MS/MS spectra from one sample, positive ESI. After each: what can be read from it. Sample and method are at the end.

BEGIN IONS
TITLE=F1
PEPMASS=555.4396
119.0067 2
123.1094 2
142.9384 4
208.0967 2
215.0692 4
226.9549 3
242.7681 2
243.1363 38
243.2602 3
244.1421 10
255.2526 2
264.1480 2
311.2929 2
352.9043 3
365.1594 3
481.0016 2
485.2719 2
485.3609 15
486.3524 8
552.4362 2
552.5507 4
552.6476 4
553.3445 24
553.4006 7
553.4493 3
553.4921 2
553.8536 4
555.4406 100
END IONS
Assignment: Tentative composition C36H59O4+. RT = 579 s

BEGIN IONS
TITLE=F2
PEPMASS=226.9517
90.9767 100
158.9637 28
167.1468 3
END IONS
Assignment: Reads as inorganic or metal-containing ion. Confidence 0.80. RT = 594 s

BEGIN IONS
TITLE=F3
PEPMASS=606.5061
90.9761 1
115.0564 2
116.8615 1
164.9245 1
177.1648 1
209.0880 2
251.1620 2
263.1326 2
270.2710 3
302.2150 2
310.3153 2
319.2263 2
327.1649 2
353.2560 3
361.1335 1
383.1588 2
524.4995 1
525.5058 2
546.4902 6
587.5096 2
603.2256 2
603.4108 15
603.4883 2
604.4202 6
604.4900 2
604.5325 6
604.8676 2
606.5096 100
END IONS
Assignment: Tentative composition C35H69NNaO5+. This ion alone may not settle the call. RT = 590 s

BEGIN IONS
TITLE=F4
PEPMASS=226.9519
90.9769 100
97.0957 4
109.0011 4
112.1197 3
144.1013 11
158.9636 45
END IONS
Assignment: Reads as salt cluster ion (C3HO4F3Na3+). Confidence 0.97. RT = 595 s

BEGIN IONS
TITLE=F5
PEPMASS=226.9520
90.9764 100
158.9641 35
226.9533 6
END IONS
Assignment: Reads as salt cluster ion (C3HO4F3Na3+). Confidence 0.97. RT = 596 s

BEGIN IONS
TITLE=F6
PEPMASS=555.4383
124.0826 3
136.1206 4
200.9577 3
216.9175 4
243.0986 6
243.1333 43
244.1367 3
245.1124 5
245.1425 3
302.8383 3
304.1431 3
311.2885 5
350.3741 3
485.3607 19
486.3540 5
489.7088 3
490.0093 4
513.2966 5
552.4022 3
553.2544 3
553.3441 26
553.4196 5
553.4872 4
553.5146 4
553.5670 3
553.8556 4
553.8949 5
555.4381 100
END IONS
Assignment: Tentative composition C36H59O4+. This scan alone may not settle the call. RT = 579 s

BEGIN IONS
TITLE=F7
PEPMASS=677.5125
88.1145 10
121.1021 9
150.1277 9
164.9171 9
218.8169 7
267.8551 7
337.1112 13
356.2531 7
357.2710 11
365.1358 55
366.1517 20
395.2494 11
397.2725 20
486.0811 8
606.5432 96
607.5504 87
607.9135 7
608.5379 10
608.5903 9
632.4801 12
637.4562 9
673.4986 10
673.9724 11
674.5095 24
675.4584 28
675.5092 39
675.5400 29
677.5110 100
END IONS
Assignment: Tentative composition C42H70NaO5+. This ion alone may not settle the call. Some main peaks are unassigned, so the spectrum may be mixed. RT = 592 s

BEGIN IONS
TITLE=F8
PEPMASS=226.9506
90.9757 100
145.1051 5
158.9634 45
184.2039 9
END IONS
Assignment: Reads as salt cluster ion (C3H3O6Na4+). This scan alone may not settle the call. Confidence 0.95. RT = 588 s

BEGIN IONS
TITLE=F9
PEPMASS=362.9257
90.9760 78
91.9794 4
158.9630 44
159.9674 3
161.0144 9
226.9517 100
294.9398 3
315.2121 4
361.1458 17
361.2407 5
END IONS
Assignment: Reads as inorganic or metal-containing ion. Confidence 0.80. RT = 587 s

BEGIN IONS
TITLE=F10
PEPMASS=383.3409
110.0605 1
172.1014 2
173.1095 2
185.1113 2
186.1144 5 C12H14N2+•
187.1220 33 C12H15N2+ (C14H28 lost)
188.1236 5
189.1345 2
197.1011 1
199.1210 5
200.1319 5
368.3163 3
383.3399 100 precursor
END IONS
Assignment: Tentative composition C26H43N2+. This scan alone may not settle the call. Confidence 0.78. RT = 585 s

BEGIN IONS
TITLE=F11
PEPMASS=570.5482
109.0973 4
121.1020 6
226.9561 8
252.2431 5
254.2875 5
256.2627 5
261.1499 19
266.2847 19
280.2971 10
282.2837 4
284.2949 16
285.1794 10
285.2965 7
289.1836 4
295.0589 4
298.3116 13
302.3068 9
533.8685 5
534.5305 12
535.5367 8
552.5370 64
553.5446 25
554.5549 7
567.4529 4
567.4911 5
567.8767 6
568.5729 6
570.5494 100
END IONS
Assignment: Precursor loses H2O to 552.5370. Candidate ion formulas, none certain: C35H72NO4+ (score 0.68, explains 42%). The first would be C35H71NO4 as [M+H]+. If C35H72NO4+: fragment formulas: 552.5370 C35H70NO3+, 284.2949 C18H38NO+, 266.2847 C18H36N+, 256.2627 C16H34NO+. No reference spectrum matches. RT = 580 s

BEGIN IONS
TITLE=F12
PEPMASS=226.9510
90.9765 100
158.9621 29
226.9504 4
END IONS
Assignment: Reads as salt cluster ion (C3HO4F3Na3+). Confidence 0.97. RT = 587 s

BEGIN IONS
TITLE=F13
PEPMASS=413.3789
81.0678 3
83.0509 4
95.0848 3 C7H11+
97.0642 11 C6H9O+
107.9681 1
109.0646 16 C7H9O+
109.1003 2 C8H13+
119.0866 2
121.1011 2 C9H13+
123.1141 3
135.0758 1
135.1188 2
137.1317 2 C10H17+
142.0805 2
145.1028 2
153.1724 2
155.1802 2
159.1170 2 C12H15+
193.9250 2
213.1627 2 C16H21+
257.2228 2
259.2036 2 C18H27O+ (C11H22 lost)
294.1963 1
298.2599 1
317.3169 2
323.2680 1
411.3382 2
413.3777 100
END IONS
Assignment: Tentative composition C29H49O+. Confidence 0.72. RT = 592 s.
Chance of each structure for C29H48O [M+H]+: CCC1CC2=CC(=O)CCC2(C)C2CCC3(C)C(C(C)CCCC(C)C)CCC3C12, p=8%; CC(C)CCCC(C)C1CCC2C3C(CCC12C)C1(C)CCC(=O)C=C1CC3(C)C, p=5%; something else, p=87%

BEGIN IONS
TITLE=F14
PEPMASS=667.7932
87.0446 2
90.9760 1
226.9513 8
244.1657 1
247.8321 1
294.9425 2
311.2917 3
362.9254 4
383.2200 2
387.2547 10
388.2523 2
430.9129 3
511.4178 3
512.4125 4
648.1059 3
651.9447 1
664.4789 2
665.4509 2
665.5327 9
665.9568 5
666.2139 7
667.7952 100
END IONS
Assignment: Reads as inorganic or metal-containing ion. This scan alone may not settle the call. Confidence 0.78. RT = 596 s

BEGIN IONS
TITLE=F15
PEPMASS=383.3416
146.0988 2
171.0887 1
172.0974 1
185.1072 2 C12H13N2+ (C14H30 lost)
186.1175 2
187.1225 27 C12H15N2+ (C14H28 lost)
188.1291 2
199.1216 1 C13H15N2+ (C13H28 lost)
200.1316 2
213.1404 3
214.1415 1
223.7853 1
368.3168 2
369.3188 1
383.3406 100 precursor
END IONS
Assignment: Tentative composition C26H43N2+. This scan alone may not settle the call. Confidence 0.81. RT = 586 s

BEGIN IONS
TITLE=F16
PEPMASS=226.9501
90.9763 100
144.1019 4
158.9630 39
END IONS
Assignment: Reads as salt cluster ion (C3H3O6Na4+). This scan alone may not settle the call. Confidence 0.95. RT = 585 s

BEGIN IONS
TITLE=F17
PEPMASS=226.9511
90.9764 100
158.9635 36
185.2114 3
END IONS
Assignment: Reads as salt cluster ion (C3H3O6Na4+). Confidence 0.97. RT = 586 s

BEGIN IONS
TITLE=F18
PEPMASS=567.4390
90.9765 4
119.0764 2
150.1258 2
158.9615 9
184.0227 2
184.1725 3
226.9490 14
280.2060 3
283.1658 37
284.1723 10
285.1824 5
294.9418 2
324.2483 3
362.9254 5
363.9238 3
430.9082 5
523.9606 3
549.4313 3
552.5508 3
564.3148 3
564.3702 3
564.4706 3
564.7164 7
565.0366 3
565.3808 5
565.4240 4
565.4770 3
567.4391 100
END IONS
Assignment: Tentative composition C37H59O4+. RT = 583 s

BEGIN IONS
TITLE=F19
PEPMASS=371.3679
81.0695 15 C6H9+
95.0856 36 C7H11+
97.1019 5 C7H13+
107.0870 16
109.1012 43 C8H13+
111.1168 13 C8H15+
123.1166 23 C9H15+
135.1150 50
137.1323 29 C10H17+
147.1212 6
149.1338 21
163.1460 13
165.1635 11 C12H21+
177.1629 17 C13H21+ (C14H26 lost)
191.1765 10
193.1944 7 C14H25+ (C13H22 lost)
203.1731 11
205.1979 9
207.2099 10 C15H27+ (C12H20 lost)
208.2192 6
217.1953 10 C16H25+ (C11H22 lost)
231.2130 6
233.2238 14
245.2259 7 C18H29+ (C9H18 lost)
247.2440 14
355.2563 7
369.3104 9
371.3678 100 precursor
END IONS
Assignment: The ion is C27H47+. Confidence 1.00. RT = 591 s

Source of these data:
Organism or sample type: Homo sapiens
Mass spectrometer: maXis
Study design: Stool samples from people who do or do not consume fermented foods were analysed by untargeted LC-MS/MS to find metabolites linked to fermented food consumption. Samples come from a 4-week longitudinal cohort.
This injection: material: feces
Title: Danone fermentation study
